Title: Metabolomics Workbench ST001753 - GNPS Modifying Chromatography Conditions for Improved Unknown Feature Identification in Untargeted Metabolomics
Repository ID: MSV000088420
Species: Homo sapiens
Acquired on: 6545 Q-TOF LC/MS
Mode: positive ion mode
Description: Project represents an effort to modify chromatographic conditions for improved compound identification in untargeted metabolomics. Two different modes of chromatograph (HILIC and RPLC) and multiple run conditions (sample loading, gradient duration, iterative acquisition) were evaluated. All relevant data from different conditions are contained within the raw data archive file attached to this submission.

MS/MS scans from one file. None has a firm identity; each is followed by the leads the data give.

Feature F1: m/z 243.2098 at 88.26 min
67.054 14 C5H7+
69.071 38
79.053 28
81.072 40
93.068 36
95.085 100 C7H11+
105.069 31 C8H9+
107.087 31
109.102 81 C8H13+
117.068 19
119.085 17 C9H11+
121.101 9 C9H13+
123.112 8
131.086 19 C10H11+
135.118 79 C10H15+
147.116 68 C11H15+
149.134 34
159.119 40
161.128 9
189.161 25
201.168 43
243.208 38 C18H27+ precursor
Interpretation: Best ion formula, uncertain: C18H27+.

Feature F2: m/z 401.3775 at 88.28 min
57.070 21 C4H9+
69.070 46 C5H9+
71.087 27
95.085 60 C7H11+
97.065 28 C6H9O+
111.115 30
119.084 37
121.100 25
135.116 40 C10H15+
147.116 30
161.132 87 C12H17+
175.148 65 C13H19+
177.163 24 C13H21+
193.194 21 C14H25+
201.162 20
217.191 32
229.194 59 C17H25+
257.221 20
259.239 26
287.273 58 C21H35+
369.352 100 C27H45+
370.352 21
Interpretation: Best ion formula, uncertain: C28H49O+.
Candidates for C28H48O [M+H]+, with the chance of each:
- Campesterol, CC(C)C(C)CCC(C)C1CCC2C3CC=C4CC(O)CCC4(C)C3CCC12C 31%
- COC1CC2C3CCC(C(C)CCCC(C)C)C3(C)CCC2C2(C)CCC3CC312 5%
- 4-Methyl-cholest-5-en-3beta-ol, CC(C)CCCC(C)C1CCC2C3CC=C4C(C)C(O)CCC4(C)C3CCC12C 4%
- CCC(CCCC(C)C)C1CCC2C3CC=C4CC(O)CCC4(C)C3CCC12C 4%
- CC(C)C(C)CCC(C)C1CCC2C3CC=C4CCCC(O)C4(C)C3CCC12C 3%
- other 53%

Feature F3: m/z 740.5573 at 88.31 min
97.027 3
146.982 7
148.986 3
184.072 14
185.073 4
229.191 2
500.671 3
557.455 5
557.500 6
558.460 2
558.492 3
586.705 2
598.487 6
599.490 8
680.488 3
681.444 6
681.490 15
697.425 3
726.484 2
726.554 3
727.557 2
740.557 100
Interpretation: Best ion formula, uncertain: C42H79NO7P+.
